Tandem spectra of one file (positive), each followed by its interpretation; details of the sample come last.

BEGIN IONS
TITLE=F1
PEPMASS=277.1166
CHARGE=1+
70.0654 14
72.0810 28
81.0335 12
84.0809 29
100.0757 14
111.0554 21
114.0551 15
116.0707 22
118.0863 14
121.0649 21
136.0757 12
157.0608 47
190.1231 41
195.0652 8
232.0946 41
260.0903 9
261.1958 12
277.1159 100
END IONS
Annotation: Likely formula C12H18N2O4 ([M+Na]+, ion C12H18N2NaO4+). A better scan would help confirm this. Estimated probability 0.83. It comes off at 51 s.
Peak formulas, by exact mass: 277.1159 = C12H18N2NaO4+ (precursor) | 260.0903 = C12H15NNaO4+ (loss of NH3) | 232.0946 = C11H15NNaO3+ (loss of CH3NO) | 195.0652 = C10H11O4+ (loss of C2H7N2Na) | 190.1231 = C12H16NO+ (loss of H2NNaO3) | 157.0608 = C6H9N2O3+ (loss of C6H9NaO) | 136.0757 = C8H10NO+ (loss of C4H8NNaO3) | 121.0649 = C8H9O+ (loss of C4H9N2NaO3) | 118.0863 = C5H12NO2+ (loss of C7H6NNaO2) | 116.0707 = C5H10NO2+ (loss of C7H8NNaO2) | 114.0551 = C5H8NO2+ (loss of C7H10NNaO2) | 111.0554 = C5H7N2O+ (loss of C7H11NaO3) | 100.0757 = C5H10NO+ (loss of C7H8NNaO3) | 84.0809 = C5H10N+ (loss of C7H8NNaO4) | 81.0335 = C5H5O+ (loss of C7H13N2NaO3) | 72.0810 = C4H10N+ | 70.0654 = C4H8N+

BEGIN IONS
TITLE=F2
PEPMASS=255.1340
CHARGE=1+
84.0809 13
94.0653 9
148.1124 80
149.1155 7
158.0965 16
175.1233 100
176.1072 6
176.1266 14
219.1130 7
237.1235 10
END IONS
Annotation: [M+H]+ of C12H18N2O4; best candidate, uncertain: pyrraline, NC(CCCCn1c(C=O)ccc1CO)C(=O)O. Estimated probability 0.69. It comes off at 51 s.
Peak formulas, by exact mass: 237.1235 = C12H17N2O3+ (loss of H2O) | 219.1130 = C12H15N2O2+ (loss of 2 H2O) | 176.1072 = C11H14NO+ (loss of CH5NO3) | 175.1233 = C11H15N2+ (loss of CH4O4) | 158.0965 = C11H12N+ (loss of CH7NO4) | 148.1124 = C10H14N+ (loss of C2H5NO4) | 94.0653 = C6H8N+ (loss of C6H11NO4) | 84.0809 = C5H10N+ (loss of C7H9NO4)
Structure candidates for C12H18N2O4 [M+H]+, most likely first: pyrraline, NC(CCCCn1c(C=O)ccc1CO)C(=O)O, p=0.69 | NC(CCCCc1cc(CO)[nH]c1C=O)C(=O)O, p=0.04 | other, p=0.27

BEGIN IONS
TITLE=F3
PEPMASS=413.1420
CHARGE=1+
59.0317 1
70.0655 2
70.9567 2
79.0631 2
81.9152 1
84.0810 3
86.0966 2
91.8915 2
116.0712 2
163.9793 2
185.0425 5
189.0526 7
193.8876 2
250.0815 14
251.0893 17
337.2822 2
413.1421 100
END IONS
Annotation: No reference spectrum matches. No confident formula. Precursor loses C6H10O5 to 251.0893. Fragments with one fitting formula: 116.0712 C5H10NO2+, 86.0966 C5H12N+, 84.0810 C5H10N+, 70.0655 C4H8N+. Possible markers: 84.0810 (lysine or pipecolate immonium). It comes off at 52 s.

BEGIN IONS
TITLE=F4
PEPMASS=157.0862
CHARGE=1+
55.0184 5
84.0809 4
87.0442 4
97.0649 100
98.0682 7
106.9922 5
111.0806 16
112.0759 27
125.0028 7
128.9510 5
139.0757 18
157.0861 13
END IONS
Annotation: Likely formula C8H12O3 ([M+H]+, ion C8H13O3+). Estimated probability 0.85. It comes off at 52 s.
Peak formulas, by exact mass: 157.0861 = C8H13O3+ (precursor) | 139.0757 = C8H11O2+ (loss of H2O) | 111.0806 = C7H11O+ (loss of CH2O2) | 97.0649 = C6H9O+ (loss of C2H4O2) | 87.0442 = C4H7O2+ (loss of C4H6O) | 55.0184 = C3H3O+ (loss of C5H10O2)
Structure candidates for C8H12O3 [M+H]+, most likely first: 6-(2-oxopropyl)oxan-2-one, CC(=O)CC1CCCC(=O)O1, p=0.14 | 5-butanoyloxolan-2-one, CCCC(=O)C1CCC(=O)O1, p=0.08 | 3-(3-oxobutyl)oxolan-2-one, CC(=O)CCC1CCOC1=O, p=0.04 | other, p=0.74

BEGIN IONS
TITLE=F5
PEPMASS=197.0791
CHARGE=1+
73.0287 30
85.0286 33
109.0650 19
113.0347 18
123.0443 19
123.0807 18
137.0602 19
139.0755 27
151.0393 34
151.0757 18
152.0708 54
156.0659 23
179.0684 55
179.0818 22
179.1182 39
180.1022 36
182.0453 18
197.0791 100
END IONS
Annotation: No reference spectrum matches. No confident formula. Precursor loses H2O to 179.0684. Fragments with one fitting formula: 156.0659 C7H10NO3+, 152.0708 C8H10NO2+, 123.0807 C8H11O+, 123.0443 C7H7O2+, 109.0650 C7H9O+, 85.0286 C4H5O2+, 73.0287 C3H5O2+. It comes off at 53 s.

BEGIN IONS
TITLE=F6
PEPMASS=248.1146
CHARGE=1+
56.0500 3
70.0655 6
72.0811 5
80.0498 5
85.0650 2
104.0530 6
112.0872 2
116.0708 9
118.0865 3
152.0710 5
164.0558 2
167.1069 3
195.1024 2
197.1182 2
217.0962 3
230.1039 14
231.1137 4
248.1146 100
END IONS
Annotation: Tentative composition C11H14N5O2+. Estimated probability 0.59. It comes off at 53 s.
Peak formulas, by exact mass: 248.1146 = C11H14N5O2+ (precursor) | 230.1039 = C11H12N5O+ (loss of H2O) | 217.0962 = C10H11N5O+• | 152.0710 = C8H10NO2+ (loss of C3H4N4) | 116.0708 = C5H10NO2+ (loss of C6H4N4) | 112.0872 = C5H10N3+ (loss of C6H4N2O2) | 85.0650 = C5H9O+ (loss of C6H5N5O) | 80.0498 = C5H6N+ (loss of C6H8N4O2) | 72.0811 = C4H10N+ (loss of C7H4N4O2) | 70.0655 = C4H8N+ (loss of C7H6N4O2) | 56.0500 = C3H6N+ (loss of C8H8N4O2)

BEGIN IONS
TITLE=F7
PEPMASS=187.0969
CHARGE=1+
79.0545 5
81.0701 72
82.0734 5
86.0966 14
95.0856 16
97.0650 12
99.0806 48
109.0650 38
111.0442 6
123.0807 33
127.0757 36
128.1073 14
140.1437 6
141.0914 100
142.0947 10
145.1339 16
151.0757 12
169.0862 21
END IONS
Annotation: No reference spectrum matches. No confident formula. Precursor loses H2O to 169.0862, CH2O2 to 141.0914, C2H4O2 to 127.0757, CH2O2 + H2O to 123.0807. Fragments with one fitting formula: 141.0914 C8H13O2+, 127.0757 C7H11O2+, 123.0807 C8H11O+, 111.0442 C6H7O2+, 109.0650 C7H9O+, 99.0806 C6H11O+, 97.0650 C6H9O+, 95.0856 C7H11+, 81.0701 C6H9+. It comes off at 54 s.

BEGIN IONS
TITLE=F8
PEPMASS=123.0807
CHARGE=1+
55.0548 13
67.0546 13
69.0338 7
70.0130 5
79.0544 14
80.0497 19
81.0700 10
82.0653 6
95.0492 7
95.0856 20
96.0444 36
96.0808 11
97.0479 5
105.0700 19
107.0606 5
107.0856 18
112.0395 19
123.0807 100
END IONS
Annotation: Likely formula C8H10O ([M+H]+, ion C8H11O+). It comes off at 55 s.

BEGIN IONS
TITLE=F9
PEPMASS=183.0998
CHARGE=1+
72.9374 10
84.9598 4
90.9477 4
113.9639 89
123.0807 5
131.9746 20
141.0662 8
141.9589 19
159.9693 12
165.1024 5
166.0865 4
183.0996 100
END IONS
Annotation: Reads as inorganic or metal-containing ion. Estimated probability 0.80. It comes off at 56 s.

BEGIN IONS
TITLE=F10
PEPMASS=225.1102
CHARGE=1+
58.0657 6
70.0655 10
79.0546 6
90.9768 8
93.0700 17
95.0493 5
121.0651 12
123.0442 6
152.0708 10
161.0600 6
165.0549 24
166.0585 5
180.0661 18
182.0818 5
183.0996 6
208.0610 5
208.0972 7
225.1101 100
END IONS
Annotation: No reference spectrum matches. No confident formula. Precursor loses C2H2O to 183.0996. Fragments with one fitting formula: 152.0708 C8H10NO2+, 70.0655 C4H8N+, 58.0657 C3H8N+. Possible markers: 70.0655 (proline immonium). It comes off at 57 s.

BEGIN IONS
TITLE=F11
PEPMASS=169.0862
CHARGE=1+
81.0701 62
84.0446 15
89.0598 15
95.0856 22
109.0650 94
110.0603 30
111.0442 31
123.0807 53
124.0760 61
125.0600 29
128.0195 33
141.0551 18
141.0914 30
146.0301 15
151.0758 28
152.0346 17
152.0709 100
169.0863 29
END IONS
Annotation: Likely formula C9H12O3 ([M+H]+, ion C9H13O3+). Estimated probability 0.86. It comes off at 57 s.
Peak formulas, by exact mass: 169.0863 = C9H13O3+ (precursor) | 151.0758 = C9H11O2+ (loss of H2O) | 141.0914 = C8H13O2+ (loss of CO) | 141.0551 = C7H9O3+ (loss of C2H4) | 125.0600 = C7H9O2+ (loss of C2H4O) | 123.0807 = C8H11O+ (loss of CH2O2) | 111.0442 = C6H7O2+ (loss of C3H6O) | 109.0650 = C7H9O+ (loss of C2H4O2) | 95.0856 = C7H11+ (loss of C2H2O3) | 89.0598 = C4H9O2+ (loss of C5H4O) | 81.0701 = C6H9+ (loss of C3H4O3)

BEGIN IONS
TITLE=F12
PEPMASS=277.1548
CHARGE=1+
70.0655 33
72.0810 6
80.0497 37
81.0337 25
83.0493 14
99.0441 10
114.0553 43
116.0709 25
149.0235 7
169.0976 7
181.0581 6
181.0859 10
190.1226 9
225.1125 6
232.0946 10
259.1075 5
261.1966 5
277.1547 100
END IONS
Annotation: [M]+ of C15H21N2O3; best candidate, uncertain: O=C(O)C1CCCN1C(=O)CCCC[n+]1ccccc1. Class: Carboxylic acids and derivatives. A better scan would help confirm this. Estimated probability 0.63. It comes off at 57 s.
Peak formulas, by exact mass: 277.1547 = C15H21N2O3+ (precursor) | 190.1226 = C12H16NO+ (loss of C3H5NO2) | 181.0859 = C10H13O3+ (loss of C5H8N2) | 169.0976 = C8H13N2O2+ (loss of C7H8O) | 149.0235 = C8H5O3+ (loss of C7H16N2) | 116.0709 = C5H10NO2+ (loss of C10H11NO) | 114.0553 = C5H8NO2+ (loss of C10H13NO) | 99.0441 = C5H7O2+ (loss of C10H14N2O) | 83.0493 = C5H7O+ (loss of C10H14N2O2) | 81.0337 = C5H5O+ (loss of C10H16N2O2) | 80.0497 = C5H6N+ (loss of C10H15NO3) | 72.0810 = C4H10N+ | 70.0655 = C4H8N+
Structure candidates for C15H21N2O3 [M]+, most likely first: O=C(O)C1CCCN1C(=O)CCCC[n+]1ccccc1, p=0.63 | other, p=0.37

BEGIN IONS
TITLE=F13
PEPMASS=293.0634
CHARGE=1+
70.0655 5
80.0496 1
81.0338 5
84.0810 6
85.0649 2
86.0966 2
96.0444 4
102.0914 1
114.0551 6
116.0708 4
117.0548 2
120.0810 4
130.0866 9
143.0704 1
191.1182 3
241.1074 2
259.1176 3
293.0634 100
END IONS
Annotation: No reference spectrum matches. No confident formula. Fragments with one fitting formula: 130.0866 C6H12NO2+, 117.0548 C5H9O3+, 116.0708 C5H10NO2+, 114.0551 C5H8NO2+, 86.0966 C5H12N+, 85.0649 C5H9O+, 84.0810 C5H10N+, 81.0338 C5H5O+, 80.0496 C5H6N+, 70.0655 C4H8N+. Possible markers: 86.0966 (leucine or isoleucine immonium), 84.0810 (lysine or pipecolate immonium), 70.0655 (proline immonium). It comes off at 58 s.

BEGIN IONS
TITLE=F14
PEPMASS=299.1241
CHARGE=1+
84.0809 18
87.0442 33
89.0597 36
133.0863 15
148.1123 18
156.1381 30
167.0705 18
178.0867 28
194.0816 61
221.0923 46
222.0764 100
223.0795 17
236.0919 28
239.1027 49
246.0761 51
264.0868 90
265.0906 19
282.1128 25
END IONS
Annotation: Tentative composition C13H19N2O6+. Estimated probability 0.74. It comes off at 58 s.
Peak formulas, by exact mass: 264.0868 = C13H14NO5+ (loss of H2O + NH3) | 246.0761 = C13H12NO4+ (loss of 2 H2O + NH3) | 239.1027 = C11H15N2O4+ (loss of C2H4O2) | 236.0919 = C12H14NO4+ (loss of CH5NO2) | 222.0764 = C11H12NO4+ (loss of C2H7NO2) | 221.0923 = C11H13N2O3+ (loss of C2H6O3) | 194.0816 = C10H12NO3+ (loss of C3H7NO3) | 178.0867 = C10H12NO2+ (loss of C3H7NO4) | 167.0705 = C9H11O3+ (loss of C4H8N2O3) | 148.1123 = C10H14N+ (loss of C3H5NO6) | 133.0863 = C6H13O3+ (loss of C7H6N2O3) | 89.0597 = C4H9O2+ | 87.0442 = C4H7O2+ | 84.0809 = C5H10N+
Structure candidates for C13H15NO6 [M+NH4]+, most likely first: O=C(O)CCc1cc(O)c2n(c1=O)C(C(=O)O)CCC2, p=0.16 | other, p=0.84

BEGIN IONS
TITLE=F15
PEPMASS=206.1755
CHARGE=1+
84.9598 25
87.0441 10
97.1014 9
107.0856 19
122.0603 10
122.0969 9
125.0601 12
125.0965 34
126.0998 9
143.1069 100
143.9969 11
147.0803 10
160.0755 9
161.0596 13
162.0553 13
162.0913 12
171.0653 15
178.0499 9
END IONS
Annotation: Likely formula C10H20O3 ([M+NH4]+, ion C10H24NO3+). Estimated probability 0.84. It comes off at 58 s.
Peak formulas, by exact mass: 143.1069 = C8H15O2+ (loss of C2H9NO) | 125.0965 = C8H13O+ (loss of C2H11NO2) | 107.0856 = C8H11+ (loss of C2H13NO3) | 97.1014 = C7H13+ (loss of C3H11NO3) | 87.0441 = C4H7O2+ (loss of C6H17NO)

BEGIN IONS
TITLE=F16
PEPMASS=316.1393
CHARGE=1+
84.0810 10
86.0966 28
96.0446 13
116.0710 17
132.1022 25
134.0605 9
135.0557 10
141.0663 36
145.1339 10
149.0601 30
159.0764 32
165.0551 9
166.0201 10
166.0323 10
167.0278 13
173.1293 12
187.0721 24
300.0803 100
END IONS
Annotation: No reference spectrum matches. No confident formula. Fragments with one fitting formula: 159.0764 C6H11N2O3+, 145.1339 C7H17N2O+, 141.0663 C6H9N2O2+, 132.1022 C6H14NO2+, 116.0710 C5H10NO2+, 96.0446 C5H6NO+, 86.0966 C5H12N+, 84.0810 C5H10N+. Possible markers: 86.0966 (leucine or isoleucine immonium). It comes off at 59 s.

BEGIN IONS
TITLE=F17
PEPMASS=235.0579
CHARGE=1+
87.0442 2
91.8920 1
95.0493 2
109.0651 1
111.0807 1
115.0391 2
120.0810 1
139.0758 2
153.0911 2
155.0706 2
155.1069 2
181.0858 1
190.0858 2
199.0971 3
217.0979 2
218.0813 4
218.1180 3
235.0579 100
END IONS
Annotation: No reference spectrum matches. No confident formula. Fragments with one fitting formula: 155.0706 C8H11O3+, 115.0391 C5H7O3+, 111.0807 C7H11O+, 109.0651 C7H9O+, 95.0493 C6H7O+, 87.0442 C4H7O2+. It comes off at 60 s.

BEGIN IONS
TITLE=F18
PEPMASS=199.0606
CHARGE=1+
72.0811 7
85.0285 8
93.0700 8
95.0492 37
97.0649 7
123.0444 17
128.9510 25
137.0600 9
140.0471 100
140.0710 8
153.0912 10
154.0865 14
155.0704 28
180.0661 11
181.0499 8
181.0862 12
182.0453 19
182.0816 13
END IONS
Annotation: [M+H]+ of C9H10O5; a weak lead is Syringic acid, COc1cc(C(=O)O)cc(OC)c1O or something close to it. Estimated probability 0.51. It comes off at 62 s.
Peak formulas, by exact mass: 181.0499 = C9H9O4+ (loss of H2O) | 155.0704 = C8H11O3+ (loss of CO2) | 140.0471 = C7H8O3+• | 137.0600 = C8H9O2+ (loss of CH2O3) | 123.0444 = C7H7O2+ (loss of C2H4O3) | 97.0649 = C6H9O+ (loss of C3H2O4) | 95.0492 = C6H7O+ (loss of C3H4O4) | 93.0700 = C7H9+ (loss of C2H2O5) | 85.0285 = C4H5O2+ (loss of C5H6O3)
Structure candidates for C9H10O5 [M+H]+, most likely first: Syringic acid, COc1cc(C(=O)O)cc(OC)c1O, p=0.26 | 3-Hydroxy-4,5-dimethoxybenzoic acid, COc1cc(C(=O)O)cc(O)c1OC, p=0.12 | other, p=0.62

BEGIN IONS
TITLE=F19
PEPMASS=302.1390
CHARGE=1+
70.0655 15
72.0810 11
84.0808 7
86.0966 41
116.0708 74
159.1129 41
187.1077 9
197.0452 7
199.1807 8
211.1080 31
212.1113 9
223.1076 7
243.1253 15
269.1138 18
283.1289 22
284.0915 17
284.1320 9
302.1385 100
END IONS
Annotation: Tentative composition C17H20NO4+. A better scan would help confirm this. It comes off at 62 s.

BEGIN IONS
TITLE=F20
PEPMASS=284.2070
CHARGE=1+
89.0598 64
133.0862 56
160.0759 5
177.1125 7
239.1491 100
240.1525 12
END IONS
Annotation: [M+NH4]+ of C12H26O6; best candidate, uncertain: 3,6,9,12,15-Pentaoxaheptadecan-1-ol, CCOCCOCCOCCOCCOCCO. Estimated probability 0.54. It comes off at 62 s.
Peak formulas, by exact mass: 239.1491 = C10H23O6+ (loss of C2H7N) | 133.0862 = C6H13O3+ (loss of C6H17NO3) | 89.0598 = C4H9O2+ (loss of C8H21NO4)
Structure candidates for C12H26O6 [M+NH4]+, most likely first: 3,6,9,12,15-Pentaoxaheptadecan-1-ol, CCOCCOCCOCCOCCOCCO, p=0.54 | other, p=0.46

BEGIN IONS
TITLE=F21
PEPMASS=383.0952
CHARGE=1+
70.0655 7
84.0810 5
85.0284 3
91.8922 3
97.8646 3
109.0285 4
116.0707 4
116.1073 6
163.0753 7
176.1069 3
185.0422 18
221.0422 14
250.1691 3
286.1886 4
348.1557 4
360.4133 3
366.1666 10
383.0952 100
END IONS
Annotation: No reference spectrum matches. No confident formula. Precursor loses C6H10O5 to 221.0422. Fragments with one fitting formula: 116.1073 C6H14NO+, 116.0707 C5H10NO2+, 109.0285 C6H5O2+, 85.0284 C4H5O2+, 84.0810 C5H10N+, 70.0655 C4H8N+. Possible markers: 84.0810 (lysine or pipecolate immonium), 70.0655 (proline immonium). It comes off at 63 s.

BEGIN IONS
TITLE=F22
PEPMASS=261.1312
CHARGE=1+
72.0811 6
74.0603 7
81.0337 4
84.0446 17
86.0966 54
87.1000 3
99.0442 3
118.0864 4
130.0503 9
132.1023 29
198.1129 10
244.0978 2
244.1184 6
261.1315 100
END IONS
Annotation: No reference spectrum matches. No confident formula. Fragments with one fitting formula: 132.1023 C6H14NO2+, 118.0864 C5H12NO2+, 86.0966 C5H12N+, 84.0446 C4H6NO+, 81.0337 C5H5O+, 74.0603 C3H8NO+, 72.0811 C4H10N+. Possible markers: 86.0966 (leucine or isoleucine immonium), 84.0446 (glutamate or glutamine fragment). It comes off at 63 s.

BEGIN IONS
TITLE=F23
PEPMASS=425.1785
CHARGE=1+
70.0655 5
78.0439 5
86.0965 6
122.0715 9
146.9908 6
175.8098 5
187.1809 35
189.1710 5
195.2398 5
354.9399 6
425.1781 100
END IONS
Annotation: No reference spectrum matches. No confident formula. Fragments with one fitting formula: 122.0715 C6H8N3+, 86.0965 C5H12N+, 70.0655 C4H8N+. Possible markers: 86.0965 (leucine or isoleucine immonium). It comes off at 64 s.

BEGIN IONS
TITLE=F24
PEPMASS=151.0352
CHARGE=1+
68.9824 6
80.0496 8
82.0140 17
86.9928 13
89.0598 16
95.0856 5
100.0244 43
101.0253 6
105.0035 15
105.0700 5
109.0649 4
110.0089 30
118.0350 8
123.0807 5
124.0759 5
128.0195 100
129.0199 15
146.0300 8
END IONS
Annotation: Reads as magnesium adduct ion (MgC5H7N2O2+). Estimated probability 0.79. It comes off at 64 s.

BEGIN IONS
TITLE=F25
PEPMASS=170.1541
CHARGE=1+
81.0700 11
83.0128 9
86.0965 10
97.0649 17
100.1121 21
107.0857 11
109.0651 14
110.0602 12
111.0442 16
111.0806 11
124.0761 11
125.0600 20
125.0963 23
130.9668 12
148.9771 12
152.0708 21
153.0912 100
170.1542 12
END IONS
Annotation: Likely formula C10H19NO ([M+H]+, ion C10H20NO+). Some main peaks are unassigned, so the spectrum may be mixed. It comes off at 64 s.

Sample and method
Species: Homo sapiens
Instrument: Q Exactive
Study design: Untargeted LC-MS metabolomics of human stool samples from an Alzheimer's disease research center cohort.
Material: stool
Title: U19 Stanford ADRC Samples
Tags: metabolomics, stool samples
